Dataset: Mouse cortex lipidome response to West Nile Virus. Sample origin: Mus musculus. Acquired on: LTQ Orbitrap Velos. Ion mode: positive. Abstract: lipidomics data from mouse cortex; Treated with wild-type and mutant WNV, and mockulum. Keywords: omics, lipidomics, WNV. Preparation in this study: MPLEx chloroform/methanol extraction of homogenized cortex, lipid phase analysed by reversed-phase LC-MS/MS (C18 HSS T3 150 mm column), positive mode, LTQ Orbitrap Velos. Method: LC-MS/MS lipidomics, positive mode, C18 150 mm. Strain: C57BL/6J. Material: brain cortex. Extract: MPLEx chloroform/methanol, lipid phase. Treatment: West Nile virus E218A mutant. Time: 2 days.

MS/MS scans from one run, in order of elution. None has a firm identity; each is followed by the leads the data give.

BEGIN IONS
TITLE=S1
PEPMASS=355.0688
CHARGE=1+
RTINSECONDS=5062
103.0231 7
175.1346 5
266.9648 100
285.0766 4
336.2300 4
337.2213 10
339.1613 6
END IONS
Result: Reads as siloxane background ion. This scan alone may not settle the call.

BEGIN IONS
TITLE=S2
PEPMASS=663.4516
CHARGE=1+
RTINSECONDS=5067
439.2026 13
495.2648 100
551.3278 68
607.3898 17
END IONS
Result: [M+H]+ of C42H63O4P, probably Tris(2,4-di-tert-butylphenyl)phosphate, CC(C)(C)c1ccc(OP(=O)(Oc2ccc(C(C)(C)C)cc2C(C)(C)C)Oc2ccc(C(C)(C)C)cc2C(C)(C)C)c(C(C)(C)C)c1. Likely class: Organic phosphoric acids and derivatives.
Structure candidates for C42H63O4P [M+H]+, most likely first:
  80% Tris(2,4-di-tert-butylphenyl)phosphate, CC(C)(C)c1ccc(OP(=O)(Oc2ccc(C(C)(C)C)cc2C(C)(C)C)Oc2ccc(C(C)(C)C)cc2C(C)(C)C)c(C(C)(C)C)c1
  4% tris(3,5-ditert-butylphenyl) phosphate, CC(C)(C)c1cc(OP(=O)(Oc2cc(C(C)(C)C)cc(C(C)(C)C)c2)Oc2cc(C(C)(C)C)cc(C(C)(C)C)c2)cc(C(C)(C)C)c1
  16% something else
Peak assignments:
  m/z 439.2026 C26H32O4P+
  m/z 495.2648 C30H40O4P+
  m/z 551.3278 C34H48O4P+
  m/z 607.3898 C38H56O4P+

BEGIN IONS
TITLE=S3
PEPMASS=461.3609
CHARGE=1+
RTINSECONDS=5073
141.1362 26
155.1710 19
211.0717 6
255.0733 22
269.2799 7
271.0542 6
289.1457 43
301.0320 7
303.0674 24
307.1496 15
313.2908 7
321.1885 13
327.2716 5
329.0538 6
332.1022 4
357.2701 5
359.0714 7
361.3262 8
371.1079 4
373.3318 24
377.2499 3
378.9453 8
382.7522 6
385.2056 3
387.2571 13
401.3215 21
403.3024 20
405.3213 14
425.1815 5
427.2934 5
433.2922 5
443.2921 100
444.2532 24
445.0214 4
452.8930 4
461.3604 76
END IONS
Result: Tentative composition C29H49O4+. This scan alone may not settle the call. Much of the strong signal is not assigned to this ion.

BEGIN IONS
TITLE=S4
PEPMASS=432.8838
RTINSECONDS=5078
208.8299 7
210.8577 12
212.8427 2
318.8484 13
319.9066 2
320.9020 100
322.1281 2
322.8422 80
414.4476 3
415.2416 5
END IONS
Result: Reads as inorganic or metal-containing ion. This scan alone may not settle the call.

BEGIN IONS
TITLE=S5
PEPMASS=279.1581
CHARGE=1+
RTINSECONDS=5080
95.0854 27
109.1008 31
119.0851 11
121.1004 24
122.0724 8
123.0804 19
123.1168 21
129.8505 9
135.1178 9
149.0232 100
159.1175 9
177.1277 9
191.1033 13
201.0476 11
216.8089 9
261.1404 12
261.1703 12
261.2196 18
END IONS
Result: Likely formula C16H22O4 ([M+H]+, ion C16H23O4+).
Structure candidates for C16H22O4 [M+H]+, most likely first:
  9% Dibutyl phthalate, CCCCOC(=O)c1ccccc1C(=O)OCCCC
  3% Octyl hydrogen phthalate, CCCCCCCCOC(=O)c1ccccc1C(=O)O
  88% something else
Peak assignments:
  m/z 95.0854 C7H11+
  m/z 109.1008 C8H13+
  m/z 119.0851 C9H11+
  m/z 121.1004 C9H13+
  m/z 123.0804 C8H11O+
  m/z 123.1168 C9H15+
  m/z 149.0232 C8H5O3+
  m/z 159.1175 C12H15+
  m/z 177.1277 C12H17O+

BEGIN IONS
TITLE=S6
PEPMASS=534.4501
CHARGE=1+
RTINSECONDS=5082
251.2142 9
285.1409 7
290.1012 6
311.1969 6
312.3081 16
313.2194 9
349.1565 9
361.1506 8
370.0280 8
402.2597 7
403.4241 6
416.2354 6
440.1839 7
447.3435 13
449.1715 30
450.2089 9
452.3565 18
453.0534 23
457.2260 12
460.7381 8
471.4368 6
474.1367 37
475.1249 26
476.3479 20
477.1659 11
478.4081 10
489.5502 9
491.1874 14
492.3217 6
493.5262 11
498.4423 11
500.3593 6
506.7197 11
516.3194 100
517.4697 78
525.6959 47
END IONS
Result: Tentative composition C33H60NO4+. This scan alone may not settle the call. Much of the strong signal is not assigned to this ion.

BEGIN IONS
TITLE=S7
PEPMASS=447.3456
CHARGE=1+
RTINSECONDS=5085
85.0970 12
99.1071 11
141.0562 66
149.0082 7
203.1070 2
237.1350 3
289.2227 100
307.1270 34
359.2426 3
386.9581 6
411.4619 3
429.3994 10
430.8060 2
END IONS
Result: Tentative composition C28H47O4+. Much of the strong signal is not assigned to this ion.

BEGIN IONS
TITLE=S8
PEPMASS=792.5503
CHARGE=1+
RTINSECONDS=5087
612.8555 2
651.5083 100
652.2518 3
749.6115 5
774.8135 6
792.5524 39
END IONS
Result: Tentative composition C45H79NO8P+.
Peak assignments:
  m/z 651.5083 C39H72O5P+
  m/z 792.5524 C45H79NO8P+ precursor

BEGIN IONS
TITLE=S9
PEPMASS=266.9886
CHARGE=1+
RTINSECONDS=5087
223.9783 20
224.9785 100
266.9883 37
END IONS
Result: Reads as inorganic or metal-containing ion.

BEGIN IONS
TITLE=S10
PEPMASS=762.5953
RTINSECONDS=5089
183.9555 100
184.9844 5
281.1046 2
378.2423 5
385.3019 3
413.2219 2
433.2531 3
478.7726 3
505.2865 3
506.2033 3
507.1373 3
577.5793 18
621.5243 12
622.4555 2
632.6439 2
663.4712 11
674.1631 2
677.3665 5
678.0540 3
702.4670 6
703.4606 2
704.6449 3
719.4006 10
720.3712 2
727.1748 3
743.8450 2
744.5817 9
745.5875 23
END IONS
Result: Tentative composition C42H85NO8P+. This scan alone may not settle the call.

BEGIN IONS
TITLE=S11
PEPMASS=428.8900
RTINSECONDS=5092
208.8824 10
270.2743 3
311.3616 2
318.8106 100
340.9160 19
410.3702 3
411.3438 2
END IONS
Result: The ion is C9H16Cl6O4P+. This scan alone may not settle the call. Much of the strong signal is not assigned to this ion.

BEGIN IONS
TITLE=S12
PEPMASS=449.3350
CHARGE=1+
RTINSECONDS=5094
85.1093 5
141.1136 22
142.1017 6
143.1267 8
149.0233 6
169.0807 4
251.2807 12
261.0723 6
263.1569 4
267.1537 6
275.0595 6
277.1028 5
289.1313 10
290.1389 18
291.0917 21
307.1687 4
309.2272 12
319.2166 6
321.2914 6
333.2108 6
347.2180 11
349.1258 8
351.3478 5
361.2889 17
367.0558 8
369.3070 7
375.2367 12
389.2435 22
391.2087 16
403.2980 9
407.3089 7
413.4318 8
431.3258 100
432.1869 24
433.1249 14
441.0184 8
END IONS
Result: Tentative composition C26H45N2O4+.

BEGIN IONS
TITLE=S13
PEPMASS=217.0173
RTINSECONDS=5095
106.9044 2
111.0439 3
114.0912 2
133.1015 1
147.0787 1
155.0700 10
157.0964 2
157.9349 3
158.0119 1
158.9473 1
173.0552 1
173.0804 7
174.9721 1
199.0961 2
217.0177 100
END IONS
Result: No confident formula. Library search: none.

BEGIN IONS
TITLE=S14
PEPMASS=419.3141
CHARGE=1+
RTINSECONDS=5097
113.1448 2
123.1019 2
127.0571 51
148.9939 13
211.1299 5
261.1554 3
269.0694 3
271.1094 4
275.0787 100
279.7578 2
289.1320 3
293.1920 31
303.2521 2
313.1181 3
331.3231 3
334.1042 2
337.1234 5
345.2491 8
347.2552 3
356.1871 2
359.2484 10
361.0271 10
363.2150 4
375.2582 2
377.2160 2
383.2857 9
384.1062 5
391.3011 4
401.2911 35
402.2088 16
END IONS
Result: Tentative composition C26H43O4+. This scan alone may not settle the call. Much of the strong signal is not assigned to this ion.

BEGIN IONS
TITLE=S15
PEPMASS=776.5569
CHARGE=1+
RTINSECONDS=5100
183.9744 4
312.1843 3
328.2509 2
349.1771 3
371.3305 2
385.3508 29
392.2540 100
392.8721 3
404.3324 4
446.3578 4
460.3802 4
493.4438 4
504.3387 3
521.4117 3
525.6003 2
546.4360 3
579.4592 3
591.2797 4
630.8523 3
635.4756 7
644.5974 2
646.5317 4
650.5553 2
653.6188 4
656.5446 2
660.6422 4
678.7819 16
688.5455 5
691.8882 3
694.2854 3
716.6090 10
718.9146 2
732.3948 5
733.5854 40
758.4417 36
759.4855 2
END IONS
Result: A weak lead: PE 40:5, C45H80NO8P, [M+H-H2O]+.

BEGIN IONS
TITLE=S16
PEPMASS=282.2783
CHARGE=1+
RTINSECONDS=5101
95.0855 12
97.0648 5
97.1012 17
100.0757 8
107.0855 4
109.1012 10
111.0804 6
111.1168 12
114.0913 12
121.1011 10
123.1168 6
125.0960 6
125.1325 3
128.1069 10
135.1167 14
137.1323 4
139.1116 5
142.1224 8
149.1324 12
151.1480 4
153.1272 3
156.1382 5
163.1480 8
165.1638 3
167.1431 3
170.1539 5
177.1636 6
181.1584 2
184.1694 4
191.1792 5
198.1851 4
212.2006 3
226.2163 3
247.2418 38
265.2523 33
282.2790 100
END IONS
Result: A weak lead: FA 18:1 amide, C18H35NO, [M+H]+.
Peak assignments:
  m/z 95.0855 C7H11+
  m/z 97.0648 C6H9O+
  m/z 97.1012 C7H13+
  m/z 100.0757 C5H10NO+
  m/z 107.0855 C8H11+
  m/z 109.1012 C8H13+
  m/z 111.0804 C7H11O+
  m/z 111.1168 C8H15+
  m/z 114.0913 C6H12NO+
  m/z 121.1011 C9H13+
  m/z 123.1168 C9H15+
  m/z 125.0960 C8H13O+
  m/z 125.1325 C9H17+
  m/z 128.1069 C7H14NO+
  m/z 135.1167 C10H15+
  m/z 137.1323 C10H17+
  m/z 139.1116 C9H15O+
  m/z 142.1224 C8H16NO+
  m/z 149.1324 C11H17+
  m/z 151.1480 C11H19+
  m/z 153.1272 C10H17O+
  m/z 156.1382 C9H18NO+
  m/z 165.1638 C12H21+
  m/z 167.1431 C11H19O+
  m/z 170.1539 C10H20NO+
  m/z 181.1584 C12H21O+
  m/z 184.1694 C11H22NO+
  m/z 198.1851 C12H24NO+
  m/z 212.2006 C13H26NO+
  m/z 226.2163 C14H28NO+
  m/z 247.2418 C18H31+
  m/z 265.2523 C18H33O+
  m/z 282.2790 C18H36NO+ precursor
